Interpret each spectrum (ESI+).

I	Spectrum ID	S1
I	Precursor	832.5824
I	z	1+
mz 146.9822, h 41, assignment C2H5NaO4P+
mz 341.3059, h 8, assignment C21H41O3+
mz 489.2395, h 5, assignment C25H39NaO6P+
mz 627.5371, h 16, assignment C41H71O4+
mz 649.5182, h 100
mz 773.5120, h 15, assignment C43H75NaO8P+
mz 832.5866, h 4, assignment C46H84NNaO8P+ (precursor)
-> Tentatively the lipid PC 38:4 (C46H84NO8P, [M+Na]+). Estimated probability 0.50. Eluted at 20.5 min.

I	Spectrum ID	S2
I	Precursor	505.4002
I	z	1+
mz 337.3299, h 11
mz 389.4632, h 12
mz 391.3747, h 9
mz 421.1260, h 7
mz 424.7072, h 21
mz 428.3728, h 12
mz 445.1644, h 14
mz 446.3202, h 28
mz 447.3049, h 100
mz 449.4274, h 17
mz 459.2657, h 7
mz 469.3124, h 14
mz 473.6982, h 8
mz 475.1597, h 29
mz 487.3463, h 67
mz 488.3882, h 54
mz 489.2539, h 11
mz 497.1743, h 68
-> Ion formula probably C30H53N2O4+. A better scan would help confirm this. Eluted at 20.6 min.

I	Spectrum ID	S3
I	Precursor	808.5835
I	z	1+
mz 146.9822, h 100, assignment C2H5NaO4P+
mz 465.2390, h 6, assignment C23H39NaO6P+
mz 603.5368, h 52, assignment C39H71O4+
mz 625.5186, h 99
mz 749.5115, h 22, assignment C41H75NaO8P+
mz 808.5855, h 7, assignment C44H84NNaO8P+ (precursor)
-> Ion formula probably C44H84NNaO8P+. Class: Glycerophospholipids. Estimated probability 0.77. Eluted at 20.8 min.

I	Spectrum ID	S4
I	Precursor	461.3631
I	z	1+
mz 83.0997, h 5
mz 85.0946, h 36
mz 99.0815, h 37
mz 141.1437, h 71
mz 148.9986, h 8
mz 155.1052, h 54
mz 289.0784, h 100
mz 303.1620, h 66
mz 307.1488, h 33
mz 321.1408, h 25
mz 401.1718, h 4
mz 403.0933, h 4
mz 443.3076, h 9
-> The ion is C29H49O4+. A better scan would help confirm this. Some main peaks are unassigned, so the spectrum may be mixed. Eluted at 20.8 min.

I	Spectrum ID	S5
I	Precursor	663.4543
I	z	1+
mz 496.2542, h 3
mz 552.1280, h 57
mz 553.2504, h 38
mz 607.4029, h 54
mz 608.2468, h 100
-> The ion is C42H64O4P+. A better scan would help confirm this. Some main peaks are unassigned, so the spectrum may be mixed. Eluted at 21.0 min.

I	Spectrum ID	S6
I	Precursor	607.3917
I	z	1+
mz 439.2043, h 25, assignment C26H32O4P+
mz 495.2668, h 100, assignment C30H40O4P+
mz 551.3294, h 26, assignment C34H48O4P+
-> Likely formula C38H55O4P ([M+H]+, ion C38H56O4P+). Class: Organic phosphoric acids and derivatives. Estimated probability 0.88. Eluted at 21.0 min.
Ranked candidates for C38H55O4P [M+H]+: CC(C)(C)c1ccc(OP(=O)(Oc2ccc(C(C)(C)C)cc2C(C)(C)C)Oc2ccc(C(C)(C)C)cc2C(C)(C)C)cc1 (in silico) 0.16; (2-tert-butylphenyl) bis(2,4-ditert-butylphenyl) phosphate, CC(C)(C)c1ccc(OP(=O)(Oc2ccccc2C(C)(C)C)Oc2ccc(C(C)(C)C)cc2C(C)(C)C)c(C(C)(C)C)c1 0.04; other 0.80

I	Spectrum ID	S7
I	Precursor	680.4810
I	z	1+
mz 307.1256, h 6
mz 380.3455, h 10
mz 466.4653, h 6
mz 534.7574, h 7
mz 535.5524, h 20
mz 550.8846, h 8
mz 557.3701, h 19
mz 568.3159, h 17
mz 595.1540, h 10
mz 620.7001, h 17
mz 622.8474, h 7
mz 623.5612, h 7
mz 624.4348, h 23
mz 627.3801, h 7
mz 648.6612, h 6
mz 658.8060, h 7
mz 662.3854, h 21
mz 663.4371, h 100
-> Ion formula probably C42H67NO4P+. Another ion of the same compound would help confirm this. Eluted at 21.0 min.

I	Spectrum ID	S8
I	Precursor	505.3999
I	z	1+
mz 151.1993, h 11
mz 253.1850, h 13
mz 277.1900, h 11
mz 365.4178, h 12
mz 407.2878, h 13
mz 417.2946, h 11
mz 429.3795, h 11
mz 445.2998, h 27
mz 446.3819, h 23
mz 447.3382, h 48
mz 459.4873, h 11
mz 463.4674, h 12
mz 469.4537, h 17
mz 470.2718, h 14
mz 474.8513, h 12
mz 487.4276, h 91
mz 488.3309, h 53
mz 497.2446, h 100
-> Ion formula probably C30H53N2O4+. A better scan would help confirm this. Some main peaks are unassigned, so the spectrum may be mixed. Eluted at 21.4 min.

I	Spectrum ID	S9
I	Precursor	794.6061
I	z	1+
mz 184.0522, h 100
mz 508.4620, h 3
mz 526.3065, h 12, assignment C28H47O7P+•
mz 734.5609, h 6
mz 735.5631, h 36
-> Tentatively the lipid PC 38:3 (C46H86NO8P, [M+H-H2O]+). Estimated probability 0.61. Eluted at 21.4 min.

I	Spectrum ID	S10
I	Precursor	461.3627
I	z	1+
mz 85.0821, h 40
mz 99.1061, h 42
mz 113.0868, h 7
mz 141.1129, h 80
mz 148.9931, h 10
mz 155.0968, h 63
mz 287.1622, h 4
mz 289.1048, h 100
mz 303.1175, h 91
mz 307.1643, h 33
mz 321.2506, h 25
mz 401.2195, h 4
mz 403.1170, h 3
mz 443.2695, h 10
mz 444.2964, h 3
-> The ion is C29H49O4+. A better scan would help confirm this. Some main peaks are unassigned, so the spectrum may be mixed. Eluted at 21.5 min.

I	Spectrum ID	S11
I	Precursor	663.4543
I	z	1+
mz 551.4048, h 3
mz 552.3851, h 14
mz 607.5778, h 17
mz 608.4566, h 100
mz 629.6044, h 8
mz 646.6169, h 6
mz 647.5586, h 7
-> The ion is C42H64O4P+. A better scan would help confirm this. Some main peaks are unassigned, so the spectrum may be mixed. Eluted at 21.6 min.

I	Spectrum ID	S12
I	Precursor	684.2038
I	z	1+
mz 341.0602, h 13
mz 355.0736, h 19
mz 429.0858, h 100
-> Reads as siloxane background ion. Estimated probability 0.95. Eluted at 21.6 min.

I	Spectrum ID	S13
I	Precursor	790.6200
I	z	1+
mz 184.0611, h 100, assignment C8H10NO4+
mz 185.0517, h 27
mz 186.0565, h 10
mz 790.6093, h 10
-> Ion formula probably C47H84NO8+. Eluted at 21.9 min.

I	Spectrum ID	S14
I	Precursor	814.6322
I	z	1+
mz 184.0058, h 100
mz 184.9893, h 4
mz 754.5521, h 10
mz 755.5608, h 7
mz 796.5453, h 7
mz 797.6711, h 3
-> Ion formula probably C46H89NO8P+. A better scan would help confirm this. Eluted at 22.0 min.

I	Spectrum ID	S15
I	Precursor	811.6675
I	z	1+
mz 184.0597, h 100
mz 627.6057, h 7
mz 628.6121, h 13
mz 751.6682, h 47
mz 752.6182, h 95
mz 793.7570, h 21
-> Ion formula probably C47H92N2O6P+. A better scan would help confirm this. Eluted at 22.0 min.

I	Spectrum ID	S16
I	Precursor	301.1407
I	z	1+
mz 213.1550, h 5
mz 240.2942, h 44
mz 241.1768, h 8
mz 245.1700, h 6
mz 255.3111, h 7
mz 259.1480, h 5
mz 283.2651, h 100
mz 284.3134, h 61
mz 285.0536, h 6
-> Ion formula probably C16H22NaO4+. A better scan would help confirm this. Eluted at 22.1 min.

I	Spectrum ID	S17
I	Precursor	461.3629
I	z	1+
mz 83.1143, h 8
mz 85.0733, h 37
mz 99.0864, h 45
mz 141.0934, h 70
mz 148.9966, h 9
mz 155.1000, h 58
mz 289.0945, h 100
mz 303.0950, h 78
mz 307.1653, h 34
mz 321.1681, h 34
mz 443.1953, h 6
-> The ion is C29H49O4+. A better scan would help confirm this. Some main peaks are unassigned, so the spectrum may be mixed. Eluted at 22.2 min.

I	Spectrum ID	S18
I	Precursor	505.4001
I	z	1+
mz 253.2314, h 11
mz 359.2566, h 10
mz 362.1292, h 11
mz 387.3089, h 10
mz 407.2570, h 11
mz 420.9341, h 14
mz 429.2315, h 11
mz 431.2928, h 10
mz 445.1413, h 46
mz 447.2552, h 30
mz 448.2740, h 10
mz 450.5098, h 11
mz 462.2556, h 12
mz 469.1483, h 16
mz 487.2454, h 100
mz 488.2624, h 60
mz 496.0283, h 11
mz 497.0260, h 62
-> Ion formula probably C30H53N2O4+. A better scan would help confirm this. Some main peaks are unassigned, so the spectrum may be mixed. Eluted at 22.2 min.

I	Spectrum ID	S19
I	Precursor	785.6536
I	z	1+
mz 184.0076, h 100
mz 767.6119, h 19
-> Likely the lipid SM 40:2;O2 (C45H89N2O6P, [M+H]+). A better scan would help confirm this. Estimated probability 0.79. Eluted at 22.2 min.

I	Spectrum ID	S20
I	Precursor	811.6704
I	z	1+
mz 184.0283, h 100, assignment C8H9O3P+•
mz 628.6085, h 3
mz 751.4849, h 7
mz 752.5515, h 35
mz 753.5242, h 3
mz 793.6643, h 27
mz 794.5425, h 9
-> Likely the lipid SM 42:3;O2 (C47H91N2O6P, [M+H]+). A better scan would help confirm this. Estimated probability 0.77. Eluted at 22.4 min.

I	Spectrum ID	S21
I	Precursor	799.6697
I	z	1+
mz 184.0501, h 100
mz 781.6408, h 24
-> Likely the lipid SM 41:2;O2 (C46H91N2O6P, [M+H]+). A better scan would help confirm this. Estimated probability 0.78. Eluted at 22.5 min.

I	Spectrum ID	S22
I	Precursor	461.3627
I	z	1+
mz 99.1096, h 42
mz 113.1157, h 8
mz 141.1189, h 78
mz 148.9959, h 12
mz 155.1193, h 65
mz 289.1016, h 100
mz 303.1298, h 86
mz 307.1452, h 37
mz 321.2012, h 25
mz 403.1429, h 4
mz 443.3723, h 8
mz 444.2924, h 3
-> Ion formula probably C29H49O4+. A better scan would help confirm this. Some main peaks are unassigned, so the spectrum may be mixed. Eluted at 22.6 min.

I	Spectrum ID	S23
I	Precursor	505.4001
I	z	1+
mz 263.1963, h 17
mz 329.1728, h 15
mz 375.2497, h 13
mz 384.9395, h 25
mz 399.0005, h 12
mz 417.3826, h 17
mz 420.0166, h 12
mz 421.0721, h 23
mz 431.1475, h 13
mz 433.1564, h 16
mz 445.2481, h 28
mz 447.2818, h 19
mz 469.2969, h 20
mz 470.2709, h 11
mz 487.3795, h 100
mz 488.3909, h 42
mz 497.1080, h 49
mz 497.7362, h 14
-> Ion formula probably C30H53N2O4+. A better scan would help confirm this. Eluted at 22.6 min.

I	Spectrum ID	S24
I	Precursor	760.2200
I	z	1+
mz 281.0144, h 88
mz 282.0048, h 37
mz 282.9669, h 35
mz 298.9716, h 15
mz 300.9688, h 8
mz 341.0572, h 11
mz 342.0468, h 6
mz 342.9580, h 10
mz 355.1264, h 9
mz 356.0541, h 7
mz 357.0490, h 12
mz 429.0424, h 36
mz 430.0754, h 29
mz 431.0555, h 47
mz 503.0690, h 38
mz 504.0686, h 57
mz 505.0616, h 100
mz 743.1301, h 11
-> Reads as siloxane background ion. A better scan would help confirm this. Estimated probability 0.93. Eluted at 22.7 min.

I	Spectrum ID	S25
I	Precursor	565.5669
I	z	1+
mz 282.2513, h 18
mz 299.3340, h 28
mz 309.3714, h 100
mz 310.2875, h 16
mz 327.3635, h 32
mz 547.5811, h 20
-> The ion is C36H73N2O2+. A better scan would help confirm this. Some main peaks are unassigned, so the spectrum may be mixed. Eluted at 22.7 min.

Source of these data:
Mass spectrometer: LTQ Velos ETD
Run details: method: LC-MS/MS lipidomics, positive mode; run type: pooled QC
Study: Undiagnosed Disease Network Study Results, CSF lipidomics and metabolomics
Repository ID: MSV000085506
